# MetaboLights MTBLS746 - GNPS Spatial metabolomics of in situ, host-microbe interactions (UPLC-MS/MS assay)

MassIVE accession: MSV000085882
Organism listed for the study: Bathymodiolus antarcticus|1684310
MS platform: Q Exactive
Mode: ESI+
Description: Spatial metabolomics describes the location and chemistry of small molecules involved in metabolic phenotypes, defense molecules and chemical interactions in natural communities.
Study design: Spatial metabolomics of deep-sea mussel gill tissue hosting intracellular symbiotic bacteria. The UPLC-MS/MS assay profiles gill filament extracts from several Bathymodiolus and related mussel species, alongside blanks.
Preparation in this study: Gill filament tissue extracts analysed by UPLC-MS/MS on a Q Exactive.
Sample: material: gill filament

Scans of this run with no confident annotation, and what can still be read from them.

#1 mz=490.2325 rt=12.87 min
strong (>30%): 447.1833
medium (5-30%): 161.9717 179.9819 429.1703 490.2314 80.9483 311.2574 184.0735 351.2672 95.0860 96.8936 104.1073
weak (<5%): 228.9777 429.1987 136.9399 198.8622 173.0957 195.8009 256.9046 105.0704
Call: Fragments with one fitting formula: 104.1073 C5H14NO+, 95.0860 C7H11+.

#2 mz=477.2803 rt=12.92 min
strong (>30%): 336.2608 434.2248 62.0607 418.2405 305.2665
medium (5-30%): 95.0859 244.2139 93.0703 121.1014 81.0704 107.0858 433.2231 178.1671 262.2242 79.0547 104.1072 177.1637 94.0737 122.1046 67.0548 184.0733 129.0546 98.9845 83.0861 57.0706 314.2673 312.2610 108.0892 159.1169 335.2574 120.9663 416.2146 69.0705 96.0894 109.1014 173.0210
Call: Composition C23H43NO7P+; not identified further. The selected precursor is its M+1 isotope peak.

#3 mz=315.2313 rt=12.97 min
strong (>30%): 315.2311 [C21H31O2+ (precursor)]
medium (5-30%): 173.1323 [C13H17+] 131.0855 [C10H11+] 187.1479 [C14H19+] 117.0700 [C9H9+] 147.1166 [C11H15+] 145.1010 [C11H13+] 91.0546 [C7H7+] 297.2207 119.0856 [C9H11+] 133.1011 [C10H13+] 93.0703 [C7H9+] 95.0859 [C7H11+] 81.0704 [C6H9+] 121.1012 159.1167 [C12H15+] 107.0857 [C8H11+] 135.1167 [C10H15+] 279.2101 67.0549 [C5H7+] 105.0701 [C8H9+] 149.1323 [C11H17+] 161.1323 [C12H17+] 201.1635 [C15H21+] 199.1114 [C14H15O+] 109.1014 [C8H13+] 171.1166 [C13H15+]
weak (<5%): 223.1477 213.1634 [C16H21+] 79.0548 [C6H7+] 175.1479 [C13H19+] 259.1688 269.1894 185.1322 [C14H17+] 149.0959 [C10H13O+] 273.1843
Call: A weak lead: FA 21:5;O, C21H32O3, [M+H-H2O]+. Estimated probability 0.56.
